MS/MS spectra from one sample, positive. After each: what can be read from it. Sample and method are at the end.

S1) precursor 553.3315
- top (over 50%): 326.206
- high (15 to 50%): 553.328 [precursor]; 325.183; 229.155 [C11H21N2O3+]; 228.134 [C10H18N3O3+]; 200.137
- mid (4 to 15%): 451.210; 420.177; 401.179 [C15H25N6O7+ loss of C11H20]; 358.811; 344.856; 327.205; 326.155; 308.178 [C12H26N3O6+]; 307.175; 264.126 [C15H14N5+]; 260.121; 251.082; 235.112; 202.125; 181.084; 176.960; 173.127 [C8H17N2O2+]; 171.100 [C9H15O3+]; 157.130; 120.068; 116.959; 101.069
Interpretation: [M+H]+ of C26H44N6O7; a weak lead is CCC(C)C(NC(=O)C(N)CC(N)=O)C(=O)N1CCCC1C(=O)N1CCCC1C(=O)NC(CC(C)C)C(=O)O or something close to it. Likely class: Polypeptides. This scan alone may not settle the call. Confidence 0.51. tR 3.1 min.
Structure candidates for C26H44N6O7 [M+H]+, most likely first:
- CCC(C)C(NC(=O)C(N)CC(N)=O)C(=O)N1CCCC1C(=O)N1CCCC1C(=O)NC(CC(C)C)C(=O)O 0.29
- CCC(C)C(NC(=O)C1CCCN1C(=O)C1CCCN1C(=O)C(NC(=O)C(N)CC(N)=O)C(C)CC)C(=O)O (in silico) 0.04
- something else 0.67

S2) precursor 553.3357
- top (over 50%): 326.207
- high (15 to 50%): 553.331 [precursor]; 360.193; 325.186 [C15H25N4O4+]; 257.911; 229.152 [C11H21N2O3+]; 228.134 [C10H18N3O3+]; 215.137; 200.138 [C9H18N3O2+]
- mid (4 to 15%): 551.345; 536.342; 517.317 [C26H41N6O5+ loss of 2 H2O]; 418.215; 390.147; 388.153; 353.210; 326.169; 313.163; 294.118 [C12H16N5O4+]; 245.109; 239.135 [C7H19N4O5+]; 214.062; 210.015 [C7H4N3O5+]; 201.099; 189.084; 173.128 [C8H17N2O2+]; 164.083; 120.079 [C8H10N+]
Interpretation: [M+H]+ of C26H44N6O7; a weak lead is CCC(C)C(NC(=O)C(N)CC(N)=O)C(=O)N1CCCC1C(=O)N1CCCC1C(=O)NC(CC(C)C)C(=O)O or something close to it. Likely class: Polypeptides. This scan alone may not settle the call. Confidence 0.51. tR 3.1 min.
Structure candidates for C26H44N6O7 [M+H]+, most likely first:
- CCC(C)C(NC(=O)C(N)CC(N)=O)C(=O)N1CCCC1C(=O)N1CCCC1C(=O)NC(CC(C)C)C(=O)O 0.29
- CCC(C)C(NC(=O)C1CCCN1C(=O)C1CCCN1C(=O)C(NC(=O)C(N)CC(N)=O)C(C)CC)C(=O)O (in silico) 0.04
- something else 0.67

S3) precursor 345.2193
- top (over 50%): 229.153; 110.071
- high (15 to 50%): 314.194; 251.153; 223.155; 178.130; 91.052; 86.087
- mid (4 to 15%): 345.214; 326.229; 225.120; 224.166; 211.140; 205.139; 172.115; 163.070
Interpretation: Ranked ion formulas (unconfirmed): C17H33N2O3S+ (75% of fragment height). tR 3.2 min.

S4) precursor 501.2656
- top (over 50%): 230.112 [C10H12N7+]; 173.128 [C8H17N2O2+]
- high (15 to 50%): 457.256; 359.119; 348.187; 340.151; 326.201; 265.082 [C13H9N6O+]; 251.135 [C9H15N8O+]; 235.097 [C14H11N4+]; 231.115; 229.152; 226.125; 215.142 [C15H19O+]; 213.087 [C10H9N6+]; 201.116; 185.036; 183.142; 157.058
- mid (4 to 15%): 354.115; 348.148; 339.156; 296.123 [C14H14N7O+]; 260.151 [C13H18N5O+]; 233.132 [C18H17+]; 199.094 [C6H11N6O2+]; 173.050; 118.074
Interpretation: Tentative composition C27H33N8O2+. This scan alone may not settle the call. Confidence 0.68. tR 3.3 min.
Structure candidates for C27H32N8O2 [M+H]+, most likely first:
- CCc1nc(N)nc(N)c1-c1ccc(OCCCOc2ccc(-c3c(N)nc(N)nc3CC)cc2)cc1 0.24
- something else 0.76

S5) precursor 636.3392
- top (over 50%): 636.340 [precursor]; 376.188; 261.122 [C14H17N2O3+]; 233.126
- high (15 to 50%): 566.255 [C29H36N5O7+ loss of C5H10]; 560.281 [C31H38N5O5+ loss of C3H8O2]; 522.269; 506.274; 433.125 [C25H21O7+]; 378.192; 377.210; 351.123 [C21H19O5+]; 317.117 [C21H17O3+]; 314.242 [C16H32N3O3+]; 292.125; 279.135; 248.096 [C7H14N5O5+]; 240.169 [C12H22N3O2+]; 240.104 [C15H14NO2+]; 237.122 [C12H17N2O3+]; 217.131; 205.122 [C13H17O2+]; 203.103 [C8H15N2O4+]; 197.116 [C11H17O3+]; 197.073; 183.152; 169.094; 129.107
Interpretation: C34H46N5O7+; most likely C34H45N5O7 as [M+H]+. No structure assigned. This scan alone may not settle the call. Confidence 0.89. tR 3.2 min.

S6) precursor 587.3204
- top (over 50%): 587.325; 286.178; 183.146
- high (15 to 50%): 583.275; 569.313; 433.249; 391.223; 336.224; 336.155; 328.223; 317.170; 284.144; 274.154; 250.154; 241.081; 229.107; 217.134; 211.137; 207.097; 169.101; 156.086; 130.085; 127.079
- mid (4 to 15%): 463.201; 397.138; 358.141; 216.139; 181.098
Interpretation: Mass differences fit H2O to 569.313. tR 3.1 min.

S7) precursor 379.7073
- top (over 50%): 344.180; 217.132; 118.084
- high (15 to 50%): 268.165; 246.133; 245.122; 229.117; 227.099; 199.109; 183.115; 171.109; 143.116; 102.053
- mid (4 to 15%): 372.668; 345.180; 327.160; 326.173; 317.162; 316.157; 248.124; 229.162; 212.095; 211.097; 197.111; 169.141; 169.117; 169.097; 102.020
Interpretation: By mass alone: 118.084 C5H12NO2+, 102.053 C4H8NO2+, 102.020 C3H4NO3+. tR 3.2 min.

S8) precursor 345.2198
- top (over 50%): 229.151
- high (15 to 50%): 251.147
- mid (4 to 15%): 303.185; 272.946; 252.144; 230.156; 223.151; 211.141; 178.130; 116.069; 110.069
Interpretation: Ranked ion formulas (unconfirmed): C17H33N2O3S+ (75% of fragment height). By mass alone: 116.069 C5H10NO2+. tR 3.2 min.

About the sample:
Source: Staphylococcus aureus
MS platform: maXis
Preparation in this study: Extraction with 50/50 ethyl acetate/methanol, cleanup on Oasis HLB SPE cartridges (30 mg), LC-MS/MS on a maXis instrument.
Material: bacterial isolate extract
Extract: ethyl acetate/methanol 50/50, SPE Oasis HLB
Clinical group: atopic dermatitis
Project: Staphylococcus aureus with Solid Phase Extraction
